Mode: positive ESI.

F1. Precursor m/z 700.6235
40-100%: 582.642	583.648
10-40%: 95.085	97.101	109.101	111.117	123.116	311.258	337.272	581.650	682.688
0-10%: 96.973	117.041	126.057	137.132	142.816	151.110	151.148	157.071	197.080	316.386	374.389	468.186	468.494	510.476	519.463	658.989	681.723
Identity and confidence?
Ion formula probably C42H86NO4S+. Another ion of the same compound would help confirm this. Retention 69.8 min.

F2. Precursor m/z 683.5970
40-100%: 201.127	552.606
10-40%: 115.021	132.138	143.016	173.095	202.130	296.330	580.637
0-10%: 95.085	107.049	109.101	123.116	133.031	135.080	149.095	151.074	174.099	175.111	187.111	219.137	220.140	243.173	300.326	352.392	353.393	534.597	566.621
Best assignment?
Ion formula probably C42H83O4S+. A better scan would help confirm this. Retention 69.8 min.

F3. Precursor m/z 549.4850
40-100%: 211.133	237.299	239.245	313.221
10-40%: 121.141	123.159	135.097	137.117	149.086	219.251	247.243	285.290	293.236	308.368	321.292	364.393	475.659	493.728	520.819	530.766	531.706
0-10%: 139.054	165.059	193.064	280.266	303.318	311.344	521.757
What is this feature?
Ion formula probably C35H65O4+. Retention 69.9 min.

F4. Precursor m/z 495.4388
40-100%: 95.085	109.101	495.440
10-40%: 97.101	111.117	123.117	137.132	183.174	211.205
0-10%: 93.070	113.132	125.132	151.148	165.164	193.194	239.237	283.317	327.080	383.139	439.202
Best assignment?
Ion formula probably C31H59O4+. Retention 69.9 min.
Assigned peaks: 495.440 = C31H59O4+ (precursor); 239.237 = C16H31O+; 211.205 = C14H27O+; 193.194 = C14H25+; 183.174 = C12H23O+; 151.148 = C11H19+; 137.132 = C10H17+; 123.117 = C9H15+; 111.117 = C8H15+; 109.101 = C8H13+; 97.101 = C7H13+; 95.085 = C7H11+

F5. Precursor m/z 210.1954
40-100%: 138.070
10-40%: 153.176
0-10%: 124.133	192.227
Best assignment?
Ion formula C12H24N3+; adduct and structure open. A better scan would help confirm this. Much of the strong signal is not assigned to this ion. Retention 69.9 min.

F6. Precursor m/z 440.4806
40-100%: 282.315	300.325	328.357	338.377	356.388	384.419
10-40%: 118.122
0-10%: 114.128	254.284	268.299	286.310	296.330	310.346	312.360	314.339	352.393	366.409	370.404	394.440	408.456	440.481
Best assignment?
Ion formula C29H62NO+; adduct and structure open. A better scan would help confirm this. Confidence 0.92. Retention 69.9 min.
Assigned peaks: 440.481 = C29H62NO+ (precursor); 408.456 = C28H58N+ (CH4O lost); 394.440 = C27H56N+ (C2H6O lost); 384.419 = C25H54NO+ (C4H8 lost); 370.404 = C24H52NO+ (C5H10 lost); 356.388 = C23H50NO+ (C6H12 lost); 352.393 = C24H50N+ (C5H12O lost); 338.377 = C23H48N+; 328.357 = C21H46NO+; 310.346 = C21H44N+; 300.325 = C19H42NO+; 296.330 = C20H42N+; 286.310 = C18H40NO+; 282.315 = C19H40N+; 118.122 = C6H16NO+; 114.128 = C7H16N+

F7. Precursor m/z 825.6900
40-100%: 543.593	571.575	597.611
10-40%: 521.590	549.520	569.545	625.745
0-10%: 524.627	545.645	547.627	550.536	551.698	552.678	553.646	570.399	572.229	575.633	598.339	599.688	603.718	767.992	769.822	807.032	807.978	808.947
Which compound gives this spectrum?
Ion formula C51H94NaO6+; adduct and structure open. A better scan would help confirm this. Retention 70.0 min.

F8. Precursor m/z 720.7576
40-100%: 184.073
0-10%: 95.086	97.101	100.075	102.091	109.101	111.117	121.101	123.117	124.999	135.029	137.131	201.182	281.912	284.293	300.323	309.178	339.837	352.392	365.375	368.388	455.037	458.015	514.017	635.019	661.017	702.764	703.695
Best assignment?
Low-mass fragments fit 123.117 C9H15+, 109.101 C8H13+, 97.101 C7H13+, 95.086 C7H11+. Retention 70.0 min.

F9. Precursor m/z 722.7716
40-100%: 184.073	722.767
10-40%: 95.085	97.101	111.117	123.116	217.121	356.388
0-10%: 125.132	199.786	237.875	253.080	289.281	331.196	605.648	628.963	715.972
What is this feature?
Low-mass fragments fit 125.132 C9H17+, 123.116 C9H15+, 111.117 C8H15+, 97.101 C7H13+, 95.085 C7H11+. Retention 70.0 min.

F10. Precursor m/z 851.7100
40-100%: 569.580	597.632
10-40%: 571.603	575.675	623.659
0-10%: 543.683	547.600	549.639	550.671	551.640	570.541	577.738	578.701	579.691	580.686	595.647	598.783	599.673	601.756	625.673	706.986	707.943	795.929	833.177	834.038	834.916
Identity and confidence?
Ion formula C53H96NaO6+; adduct and structure open. A better scan would help confirm this. Retention 70.1 min.

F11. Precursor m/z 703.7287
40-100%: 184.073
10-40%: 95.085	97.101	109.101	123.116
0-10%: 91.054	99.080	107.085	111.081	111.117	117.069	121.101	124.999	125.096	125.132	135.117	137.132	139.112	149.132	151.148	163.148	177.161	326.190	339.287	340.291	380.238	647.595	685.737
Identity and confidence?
Low-mass fragments fit 149.132 C11H17+, 137.132 C10H17+, 123.116 C9H15+, 121.101 C9H13+, 117.069 C9H9+, 111.117 C8H15+, 109.101 C8H13+, 97.101 C7H13+, 95.085 C7H11+, 91.054 C7H7+. Retention 70.1 min.

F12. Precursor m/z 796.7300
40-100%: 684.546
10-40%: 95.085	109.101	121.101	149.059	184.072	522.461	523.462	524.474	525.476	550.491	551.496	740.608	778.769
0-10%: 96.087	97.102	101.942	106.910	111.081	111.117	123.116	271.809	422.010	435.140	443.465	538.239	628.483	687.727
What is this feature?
Low-mass fragments fit 123.116 C9H15+, 121.101 C9H13+, 111.117 C8H15+, 111.081 C7H11O+, 109.101 C8H13+, 97.102 C7H13+, 95.085 C7H11+. Retention 70.2 min.

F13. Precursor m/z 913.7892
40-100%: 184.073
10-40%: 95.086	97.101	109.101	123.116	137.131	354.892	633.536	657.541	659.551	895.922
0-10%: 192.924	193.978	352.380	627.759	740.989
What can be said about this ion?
Low-mass fragments fit 123.116 C9H15+, 109.101 C8H13+, 97.101 C7H13+, 95.086 C7H11+. Retention 70.2 min.

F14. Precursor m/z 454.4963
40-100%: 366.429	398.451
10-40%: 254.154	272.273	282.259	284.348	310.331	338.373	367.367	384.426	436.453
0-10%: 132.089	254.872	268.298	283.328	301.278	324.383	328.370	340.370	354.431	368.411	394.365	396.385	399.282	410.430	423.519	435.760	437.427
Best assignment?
Ion formula C30H64NO+; adduct and structure open. A better scan would help confirm this. Much of the strong signal is not assigned to this ion. Retention 70.2 min.

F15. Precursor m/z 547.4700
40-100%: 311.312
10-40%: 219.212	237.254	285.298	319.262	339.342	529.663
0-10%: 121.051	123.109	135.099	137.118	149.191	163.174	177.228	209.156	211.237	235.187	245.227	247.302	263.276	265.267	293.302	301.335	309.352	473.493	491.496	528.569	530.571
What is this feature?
Ion formula probably C35H63O4+. Much of the strong signal is not assigned to this ion. Retention 70.2 min.

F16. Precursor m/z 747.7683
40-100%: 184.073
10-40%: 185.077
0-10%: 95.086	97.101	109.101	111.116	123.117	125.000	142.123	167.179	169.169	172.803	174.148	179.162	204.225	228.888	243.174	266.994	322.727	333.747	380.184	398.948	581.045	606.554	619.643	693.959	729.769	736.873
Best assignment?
Low-mass fragments fit 123.117 C9H15+, 97.101 C7H13+, 95.086 C7H11+. Retention 70.2 min.

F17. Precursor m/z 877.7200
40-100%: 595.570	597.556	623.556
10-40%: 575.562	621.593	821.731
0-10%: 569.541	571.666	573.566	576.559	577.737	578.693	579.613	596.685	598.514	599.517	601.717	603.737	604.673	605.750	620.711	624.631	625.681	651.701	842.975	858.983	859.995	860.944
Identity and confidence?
Ion C55H98NaO6+, likely [M+Na]+ of C55H98O6; structure open. A better scan would help confirm this. Confidence 0.90. Retention 70.2 min.

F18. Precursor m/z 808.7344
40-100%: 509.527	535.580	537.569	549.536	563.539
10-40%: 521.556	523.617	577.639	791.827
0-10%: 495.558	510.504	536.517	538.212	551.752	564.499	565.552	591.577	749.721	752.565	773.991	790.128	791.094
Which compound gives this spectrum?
Ion formula probably C50H98NO6+. Retention 70.2 min.

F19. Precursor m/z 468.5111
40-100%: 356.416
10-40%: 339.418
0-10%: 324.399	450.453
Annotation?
Ion formula probably C31H66NO+. Much of the strong signal is not assigned to this ion. Retention 70.3 min.

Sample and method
Source: Homo sapiens
Instrument: LTQ Orbitrap Velos
Method: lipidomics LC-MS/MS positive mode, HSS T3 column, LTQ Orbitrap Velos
Treatment: mock infection
Time: 48 h
Material: primary human airway epithelial cells
Study: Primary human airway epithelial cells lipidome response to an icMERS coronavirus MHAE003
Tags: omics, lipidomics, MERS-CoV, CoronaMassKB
